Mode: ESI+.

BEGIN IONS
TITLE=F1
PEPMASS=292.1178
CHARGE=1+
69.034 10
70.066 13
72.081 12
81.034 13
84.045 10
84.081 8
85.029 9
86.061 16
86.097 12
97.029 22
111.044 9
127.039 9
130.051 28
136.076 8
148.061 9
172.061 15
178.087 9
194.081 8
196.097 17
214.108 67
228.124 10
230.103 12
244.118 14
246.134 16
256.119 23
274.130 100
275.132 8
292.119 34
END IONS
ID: Tentative composition C15H18NO5+. RT 4.2 min.

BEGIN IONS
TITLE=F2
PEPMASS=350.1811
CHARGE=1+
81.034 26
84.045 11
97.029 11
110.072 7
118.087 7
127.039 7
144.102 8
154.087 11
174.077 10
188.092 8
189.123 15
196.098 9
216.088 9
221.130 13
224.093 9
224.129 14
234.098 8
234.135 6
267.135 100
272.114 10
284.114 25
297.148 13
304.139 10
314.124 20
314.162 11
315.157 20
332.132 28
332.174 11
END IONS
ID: Neutral losses: 2 H2O to 314.162. Small ions: 97.029 C5H5O2+, 84.045 C4H6NO+, 81.034 C5H5O+. RT 4.3 min.

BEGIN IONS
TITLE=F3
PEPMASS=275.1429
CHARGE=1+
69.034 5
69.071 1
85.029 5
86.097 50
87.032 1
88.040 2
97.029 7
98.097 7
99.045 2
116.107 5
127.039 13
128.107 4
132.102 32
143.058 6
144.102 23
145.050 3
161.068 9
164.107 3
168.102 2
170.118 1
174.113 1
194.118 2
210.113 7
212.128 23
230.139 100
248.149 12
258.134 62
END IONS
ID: Small ions: 127.039 C6H7O3+, 98.097 C6H12N+, 86.097 C5H12N+. Often a marker: 86.097 (leucine or isoleucine immonium); isomers are possible. RT 4.2 min.

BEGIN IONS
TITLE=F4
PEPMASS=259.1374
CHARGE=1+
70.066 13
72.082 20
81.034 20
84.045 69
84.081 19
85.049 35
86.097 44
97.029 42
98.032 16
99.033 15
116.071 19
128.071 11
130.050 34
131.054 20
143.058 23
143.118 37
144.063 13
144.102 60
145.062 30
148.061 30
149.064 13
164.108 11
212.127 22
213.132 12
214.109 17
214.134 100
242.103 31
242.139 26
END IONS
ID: Neutral losses: CH2O2 to 213.132. Tentative composition C12H20NO5+. What was isolated is the M+1 isotope of that ion. RT 4.4 min.

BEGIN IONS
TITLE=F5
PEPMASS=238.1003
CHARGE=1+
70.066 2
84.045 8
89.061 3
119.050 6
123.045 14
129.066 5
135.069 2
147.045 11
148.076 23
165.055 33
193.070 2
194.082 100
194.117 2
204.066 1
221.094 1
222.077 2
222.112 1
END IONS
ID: Small ions: 84.045 C4H6NO+. RT 4.1 min.

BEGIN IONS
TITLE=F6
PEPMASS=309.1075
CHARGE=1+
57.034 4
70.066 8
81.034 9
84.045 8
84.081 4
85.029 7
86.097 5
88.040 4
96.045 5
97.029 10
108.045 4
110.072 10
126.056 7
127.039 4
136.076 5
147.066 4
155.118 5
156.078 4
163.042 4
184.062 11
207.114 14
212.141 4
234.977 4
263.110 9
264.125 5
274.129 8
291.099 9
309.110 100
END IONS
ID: Neutral losses: H2O to 291.099. Tentative composition C14H17N2O6+. RT 4.4 min.

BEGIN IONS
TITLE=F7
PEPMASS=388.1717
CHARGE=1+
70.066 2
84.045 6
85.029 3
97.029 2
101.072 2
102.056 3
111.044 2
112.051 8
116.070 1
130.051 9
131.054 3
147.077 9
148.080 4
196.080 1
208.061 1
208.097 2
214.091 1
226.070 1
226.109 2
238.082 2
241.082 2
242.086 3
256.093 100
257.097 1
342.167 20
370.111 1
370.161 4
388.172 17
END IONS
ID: Neutral losses: CH2O2 to 342.167. Small ions: 147.077 C5H11N2O3+, 130.051 C5H8NO3+, 112.051 C4H6N3O+. Ranked ion formulas (unconfirmed): C16H26N3O8+ 0.79. The first would be C16H25N3O8 as [M+H]+. RT 4.2 min.

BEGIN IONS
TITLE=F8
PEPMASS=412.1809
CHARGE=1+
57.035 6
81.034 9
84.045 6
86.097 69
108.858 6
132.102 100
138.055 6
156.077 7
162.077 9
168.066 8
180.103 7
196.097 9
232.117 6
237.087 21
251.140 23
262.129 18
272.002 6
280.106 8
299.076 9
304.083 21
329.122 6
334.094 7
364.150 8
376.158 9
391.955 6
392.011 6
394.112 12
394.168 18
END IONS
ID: Small ions: 132.102 C6H14NO2+, 86.097 C5H12N+, 81.034 C5H5O+. Often a marker: 86.097 (leucine or isoleucine immonium); isomers are possible. RT 4.0 min.

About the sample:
Source given for the study: cereal vinegar sediment (food)
Acquired on: Q Exactive HF-X
Method: positive mode, HSS T3, Q Exactive HF-X
Material: cereal vinegar sediment
Extract: 80% methanol
Data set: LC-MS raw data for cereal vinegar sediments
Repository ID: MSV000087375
